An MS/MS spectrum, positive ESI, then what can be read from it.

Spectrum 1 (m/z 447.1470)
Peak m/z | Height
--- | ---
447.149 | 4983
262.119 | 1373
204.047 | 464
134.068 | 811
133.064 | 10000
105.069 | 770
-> Formula: undetermined. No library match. Retention 335 s.

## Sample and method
Instrument: maXis
Run type: blank
Method: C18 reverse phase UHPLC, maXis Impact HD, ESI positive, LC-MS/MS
Title: GFOP - Food - Italy - Italy plate1
Accession: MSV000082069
